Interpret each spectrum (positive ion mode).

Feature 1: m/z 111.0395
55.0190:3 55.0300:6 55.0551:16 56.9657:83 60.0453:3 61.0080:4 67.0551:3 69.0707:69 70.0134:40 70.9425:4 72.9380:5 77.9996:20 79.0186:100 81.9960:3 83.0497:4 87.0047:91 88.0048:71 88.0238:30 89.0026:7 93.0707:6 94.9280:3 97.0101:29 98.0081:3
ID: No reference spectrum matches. No confident formula. The spectrum may be mixed. Eluted at 7.5 min. Energy setting: 30.

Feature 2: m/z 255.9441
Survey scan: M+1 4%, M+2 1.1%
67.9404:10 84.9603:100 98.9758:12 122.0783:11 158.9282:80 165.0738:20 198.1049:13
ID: Likely inorganic or metal-containing ion. Confidence 0.80. Eluted at 7.5 min. Energy setting: 30.

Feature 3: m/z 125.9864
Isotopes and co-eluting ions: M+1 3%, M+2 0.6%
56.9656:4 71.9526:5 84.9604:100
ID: Likely inorganic or metal-containing ion. Confidence 0.65. Eluted at 7.5 min. Energy setting: 30.

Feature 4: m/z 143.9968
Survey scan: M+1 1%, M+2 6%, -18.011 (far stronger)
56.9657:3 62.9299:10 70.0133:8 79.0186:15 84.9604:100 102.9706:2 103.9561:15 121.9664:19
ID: Likely inorganic or metal-containing ion. Confidence 0.80. Eluted at 7.5 min. Energy setting: 30.

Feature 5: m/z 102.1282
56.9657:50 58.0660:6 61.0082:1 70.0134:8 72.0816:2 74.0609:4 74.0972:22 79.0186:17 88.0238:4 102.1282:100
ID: Ion formula probably C6H16N+. This spectrum alone may not be enough to confirm it. The spectrum may be mixed. Eluted at 7.5 min. Energy setting: 30.

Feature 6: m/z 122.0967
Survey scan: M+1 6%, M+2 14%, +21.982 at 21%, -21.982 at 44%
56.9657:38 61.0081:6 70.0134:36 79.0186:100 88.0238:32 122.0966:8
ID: Ion formula probably C8H12N+. This spectrum alone may not be enough to confirm it. Some main peaks are unassigned, so the spectrum may be mixed. Eluted at 7.6 min. Energy setting: 30.

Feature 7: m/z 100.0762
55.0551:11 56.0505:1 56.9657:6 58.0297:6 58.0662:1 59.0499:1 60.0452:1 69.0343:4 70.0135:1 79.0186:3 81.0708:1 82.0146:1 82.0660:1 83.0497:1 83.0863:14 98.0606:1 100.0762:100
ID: Ion formula probably C5H10NO+. The spectrum may be mixed. Eluted at 7.5 min. Energy setting: 30.

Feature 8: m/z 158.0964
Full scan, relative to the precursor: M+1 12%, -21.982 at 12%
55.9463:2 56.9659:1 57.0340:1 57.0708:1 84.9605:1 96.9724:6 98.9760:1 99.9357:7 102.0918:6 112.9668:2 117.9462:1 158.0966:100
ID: Ion formula probably C11H12N+. May be an in-source fragment. Eluted at 7.5 min. Energy setting: 30.

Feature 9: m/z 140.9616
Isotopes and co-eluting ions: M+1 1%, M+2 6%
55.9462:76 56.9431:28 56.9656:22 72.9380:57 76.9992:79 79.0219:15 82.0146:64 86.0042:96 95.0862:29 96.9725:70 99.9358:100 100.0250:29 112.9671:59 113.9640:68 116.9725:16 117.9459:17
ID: Likely inorganic or metal-containing ion. Confidence 0.80. Eluted at 7.5 min. Energy setting: 30.

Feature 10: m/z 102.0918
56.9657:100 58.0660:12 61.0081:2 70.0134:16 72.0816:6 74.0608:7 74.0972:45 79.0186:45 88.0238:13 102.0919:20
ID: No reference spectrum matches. No confident formula. Neutral losses: CO to 74.0972. Low-mass fragments fit 74.0972 C4H12N+, 74.0608 C3H8NO+, 72.0816 C4H10N+, 58.0660 C3H8N+. The spectrum may be mixed. Eluted at 7.6 min. Energy setting: 30.

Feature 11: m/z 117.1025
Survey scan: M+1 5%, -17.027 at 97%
59.0500:5[C3H7O+] 71.0642:2 72.0452:93[C3H6NO+] 74.0972:100[C4H12N+] 100.0764:54[C5H10NO+] 117.1029:14[C5H13N2O+ precursor]
ID: Likely 1,1-diethylurea, CCN(CC)C(N)=O (C5H12N2O, [M+H]+). Confidence 0.75. Eluted at 7.6 min. Energy setting: 30.
Ranked candidates for C5H12N2O [M+H]+: 1,1-diethylurea, CCN(CC)C(N)=O: 0.75 | something else: 0.25

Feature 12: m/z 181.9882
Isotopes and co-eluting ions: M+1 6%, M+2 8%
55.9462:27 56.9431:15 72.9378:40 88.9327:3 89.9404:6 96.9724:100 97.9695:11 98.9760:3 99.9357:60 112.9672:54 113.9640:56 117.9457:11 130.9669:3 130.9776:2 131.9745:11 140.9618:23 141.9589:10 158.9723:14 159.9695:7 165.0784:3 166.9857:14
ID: Likely inorganic or metal-containing ion. Confidence 0.80. Eluted at 7.5 min. Energy setting: 30.

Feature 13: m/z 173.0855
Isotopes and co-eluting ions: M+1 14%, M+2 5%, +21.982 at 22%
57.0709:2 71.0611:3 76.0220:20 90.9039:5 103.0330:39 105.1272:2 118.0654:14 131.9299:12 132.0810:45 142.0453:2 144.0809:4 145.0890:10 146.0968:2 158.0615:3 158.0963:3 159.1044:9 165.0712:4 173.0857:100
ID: Ion formula probably C6H13N4S+. Eluted at 7.6 min. Energy setting: 30.

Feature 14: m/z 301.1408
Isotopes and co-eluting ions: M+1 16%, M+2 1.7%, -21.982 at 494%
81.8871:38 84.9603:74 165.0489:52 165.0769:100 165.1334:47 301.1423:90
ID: Composition C16H22NaO4+; not identified further. Another ion of the same compound would help confirm this. Some main peaks are unassigned, so the spectrum may be mixed. Eluted at 7.5 min. Energy setting: 30.

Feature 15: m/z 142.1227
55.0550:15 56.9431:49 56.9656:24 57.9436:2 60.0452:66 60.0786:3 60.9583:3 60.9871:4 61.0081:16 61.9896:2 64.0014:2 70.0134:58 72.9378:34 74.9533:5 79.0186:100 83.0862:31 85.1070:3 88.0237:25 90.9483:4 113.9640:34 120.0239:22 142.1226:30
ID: Ion formula probably C8H16NO+. Some main peaks are unassigned, so the spectrum may be mixed. The spectrum may be mixed. Eluted at 7.5 min. Energy setting: 30.

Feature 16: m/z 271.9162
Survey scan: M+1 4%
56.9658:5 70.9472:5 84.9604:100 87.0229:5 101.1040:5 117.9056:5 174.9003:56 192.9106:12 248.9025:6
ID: Likely inorganic or metal-containing ion. Confidence 0.80. Eluted at 7.5 min. Energy setting: 30.

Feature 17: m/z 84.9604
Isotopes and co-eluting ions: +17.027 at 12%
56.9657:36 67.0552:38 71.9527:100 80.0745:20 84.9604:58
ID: Likely inorganic or metal-containing ion. Confidence 0.80. Eluted at 7.5 min. Energy setting: 30.

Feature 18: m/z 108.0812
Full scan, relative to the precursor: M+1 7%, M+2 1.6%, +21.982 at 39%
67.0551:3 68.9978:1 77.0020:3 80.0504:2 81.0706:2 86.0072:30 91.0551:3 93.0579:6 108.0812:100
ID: Composition C7H10N+; not identified further. This scan alone may not settle the call. Eluted at 7.5 min. Energy setting: 30.

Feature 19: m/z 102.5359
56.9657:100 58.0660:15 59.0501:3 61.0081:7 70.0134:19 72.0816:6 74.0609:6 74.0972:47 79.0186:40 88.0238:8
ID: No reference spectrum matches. No confident formula. The spectrum may be mixed. Eluted at 7.5 min. Energy setting: 30.

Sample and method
Organism: Homo sapiens
Acquired on: Thermo Q Exactive Orbitrap
Strain: 5637 bladder cancer cell line
Material: cultured cells
Time: 24 h
Method: positive mode, reversed phase
This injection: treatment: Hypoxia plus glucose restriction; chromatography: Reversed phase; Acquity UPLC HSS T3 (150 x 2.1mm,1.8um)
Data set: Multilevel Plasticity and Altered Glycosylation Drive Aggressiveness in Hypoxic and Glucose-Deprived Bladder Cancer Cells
